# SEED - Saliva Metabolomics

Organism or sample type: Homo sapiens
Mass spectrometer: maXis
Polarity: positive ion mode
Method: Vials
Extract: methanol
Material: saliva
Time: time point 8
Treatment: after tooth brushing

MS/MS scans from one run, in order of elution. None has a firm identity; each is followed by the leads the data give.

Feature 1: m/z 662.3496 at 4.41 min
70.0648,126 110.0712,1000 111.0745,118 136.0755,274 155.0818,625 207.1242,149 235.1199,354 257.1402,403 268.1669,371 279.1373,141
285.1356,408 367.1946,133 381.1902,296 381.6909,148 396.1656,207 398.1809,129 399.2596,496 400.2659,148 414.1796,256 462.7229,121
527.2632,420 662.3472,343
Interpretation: Small ions: 110.0712 C5H8N3+, 70.0648 C4H8N+. Often a marker: 110.0712 (histidine immonium); isomers are possible. No formula scored well. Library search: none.

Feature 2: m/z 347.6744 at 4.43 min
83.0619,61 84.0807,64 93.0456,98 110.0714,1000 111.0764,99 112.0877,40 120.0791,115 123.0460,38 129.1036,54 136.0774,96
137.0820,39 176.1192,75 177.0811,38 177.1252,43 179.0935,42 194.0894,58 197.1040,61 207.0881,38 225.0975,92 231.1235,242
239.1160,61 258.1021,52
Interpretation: Small ions: 110.0714 C5H8N3+, 84.0807 C5H10N+. Often a marker: 110.0714 (histidine immonium); isomers are possible. No formula scored well. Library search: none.

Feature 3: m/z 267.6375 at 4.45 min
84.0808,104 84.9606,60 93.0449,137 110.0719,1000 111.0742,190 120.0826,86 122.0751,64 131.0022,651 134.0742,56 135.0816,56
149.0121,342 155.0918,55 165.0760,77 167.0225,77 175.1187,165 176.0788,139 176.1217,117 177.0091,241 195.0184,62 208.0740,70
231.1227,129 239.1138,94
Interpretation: No formula scored well. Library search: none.

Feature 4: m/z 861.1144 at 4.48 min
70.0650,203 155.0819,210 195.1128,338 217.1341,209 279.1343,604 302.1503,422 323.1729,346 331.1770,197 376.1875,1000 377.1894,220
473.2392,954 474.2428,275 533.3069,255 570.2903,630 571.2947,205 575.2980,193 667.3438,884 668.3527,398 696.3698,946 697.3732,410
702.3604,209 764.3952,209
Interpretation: Small ions: 70.0650 C4H8N+. Often a marker: 70.0650 (proline immonium); isomers are possible. No formula scored well. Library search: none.

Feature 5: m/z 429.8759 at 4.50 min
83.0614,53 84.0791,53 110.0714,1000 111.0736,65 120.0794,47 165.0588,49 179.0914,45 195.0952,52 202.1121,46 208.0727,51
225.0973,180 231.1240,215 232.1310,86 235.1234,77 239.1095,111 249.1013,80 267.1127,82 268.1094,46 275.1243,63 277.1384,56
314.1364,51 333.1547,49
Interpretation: Small ions: 110.0714 C5H8N3+, 83.0614 C4H7N2+. Often a marker: 110.0714 (histidine immonium); isomers are possible. No formula scored well. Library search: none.

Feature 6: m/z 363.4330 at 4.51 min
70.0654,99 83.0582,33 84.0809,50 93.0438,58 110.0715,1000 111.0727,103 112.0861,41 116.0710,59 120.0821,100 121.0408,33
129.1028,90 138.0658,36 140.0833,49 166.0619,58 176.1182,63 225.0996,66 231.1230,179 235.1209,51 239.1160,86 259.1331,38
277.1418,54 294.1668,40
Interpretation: Small ions: 129.1028 C6H13N2O+, 116.0710 C5H10NO2+, 84.0809 C5H10N+, 70.0654 C4H8N+. No formula scored well. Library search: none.

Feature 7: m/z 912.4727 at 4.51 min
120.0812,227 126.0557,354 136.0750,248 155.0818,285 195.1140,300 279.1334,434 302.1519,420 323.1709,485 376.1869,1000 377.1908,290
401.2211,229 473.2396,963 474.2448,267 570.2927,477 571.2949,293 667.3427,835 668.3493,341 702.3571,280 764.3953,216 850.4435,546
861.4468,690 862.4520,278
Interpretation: Small ions: 126.0557 C6H8NO2+, 120.0812 C8H10N+. Often a marker: 120.0812 (phenylalanine immonium); isomers are possible. No formula scored well. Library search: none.

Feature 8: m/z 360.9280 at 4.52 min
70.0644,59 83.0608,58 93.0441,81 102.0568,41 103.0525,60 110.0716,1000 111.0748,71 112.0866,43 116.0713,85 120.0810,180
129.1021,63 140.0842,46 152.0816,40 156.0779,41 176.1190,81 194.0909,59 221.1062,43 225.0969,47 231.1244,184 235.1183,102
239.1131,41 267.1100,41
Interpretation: Small ions: 120.0810 C8H10N+, 116.0713 C5H10NO2+, 93.0441 C5H5N2+, 83.0608 C4H7N2+, 70.0644 C4H8N+. Often a marker: 120.0810 (phenylalanine immonium); isomers are possible. No formula scored well. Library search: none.

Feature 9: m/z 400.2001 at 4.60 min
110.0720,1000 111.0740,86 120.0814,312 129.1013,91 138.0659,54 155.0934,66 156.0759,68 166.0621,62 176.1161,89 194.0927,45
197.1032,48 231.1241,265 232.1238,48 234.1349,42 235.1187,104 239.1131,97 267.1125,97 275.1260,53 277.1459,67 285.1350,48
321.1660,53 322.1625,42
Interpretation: Small ions: 138.0659 C6H8N3O+, 120.0814 C8H10N+. Often a marker: 120.0814 (phenylalanine immonium); isomers are possible. No formula scored well. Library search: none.

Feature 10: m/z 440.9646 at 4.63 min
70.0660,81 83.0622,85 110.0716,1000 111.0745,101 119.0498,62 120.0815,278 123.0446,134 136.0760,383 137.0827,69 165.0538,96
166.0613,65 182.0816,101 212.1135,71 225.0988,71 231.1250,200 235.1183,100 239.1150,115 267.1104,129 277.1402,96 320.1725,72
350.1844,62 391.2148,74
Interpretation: Small ions: 123.0446 C7H7O2+, 120.0815 C8H10N+, 70.0660 C4H8N+. Often a marker: 120.0815 (phenylalanine immonium); isomers are possible. No formula scored well. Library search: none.

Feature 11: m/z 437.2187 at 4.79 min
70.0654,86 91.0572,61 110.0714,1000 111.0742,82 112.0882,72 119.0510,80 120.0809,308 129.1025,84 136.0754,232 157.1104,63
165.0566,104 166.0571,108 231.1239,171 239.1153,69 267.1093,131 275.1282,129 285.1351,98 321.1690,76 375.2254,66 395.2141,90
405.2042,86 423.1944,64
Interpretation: Small ions: 120.0809 C8H10N+, 110.0714 C5H8N3+, 70.0654 C4H8N+. Often a marker: 120.0809 (phenylalanine immonium), 110.0714 (histidine immonium); isomers are possible. No formula scored well. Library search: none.

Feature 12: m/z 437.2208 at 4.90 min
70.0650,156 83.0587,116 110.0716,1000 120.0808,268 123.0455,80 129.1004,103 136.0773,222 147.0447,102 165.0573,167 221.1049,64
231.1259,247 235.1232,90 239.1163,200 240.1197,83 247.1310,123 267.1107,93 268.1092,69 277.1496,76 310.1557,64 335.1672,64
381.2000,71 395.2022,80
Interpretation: Small ions: 120.0808 C8H10N+, 70.0650 C4H8N+. Often a marker: 120.0808 (phenylalanine immonium), 70.0650 (proline immonium); isomers are possible. No formula scored well. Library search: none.

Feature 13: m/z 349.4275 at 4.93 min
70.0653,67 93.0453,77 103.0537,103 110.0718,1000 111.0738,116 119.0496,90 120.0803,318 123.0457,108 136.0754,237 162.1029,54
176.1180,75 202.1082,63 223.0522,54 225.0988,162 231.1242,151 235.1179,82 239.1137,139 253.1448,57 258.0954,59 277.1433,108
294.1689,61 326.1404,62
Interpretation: Small ions: 120.0803 C8H10N+, 103.0537 C8H7+, 93.0453 C5H5N2+, 70.0653 C4H8N+. Often a marker: 120.0803 (phenylalanine immonium); isomers are possible. No formula scored well. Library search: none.

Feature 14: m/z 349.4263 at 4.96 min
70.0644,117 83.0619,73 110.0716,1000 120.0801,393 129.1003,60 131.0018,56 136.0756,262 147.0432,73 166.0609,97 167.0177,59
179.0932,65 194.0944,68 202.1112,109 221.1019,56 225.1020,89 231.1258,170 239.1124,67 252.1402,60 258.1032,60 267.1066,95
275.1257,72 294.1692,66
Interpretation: Small ions: 120.0801 C8H10N+, 70.0644 C4H8N+. Often a marker: 120.0801 (phenylalanine immonium); isomers are possible. No formula scored well. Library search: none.

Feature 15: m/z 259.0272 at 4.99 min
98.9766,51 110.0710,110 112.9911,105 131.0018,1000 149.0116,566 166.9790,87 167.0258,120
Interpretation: Likely metal adduct ion.
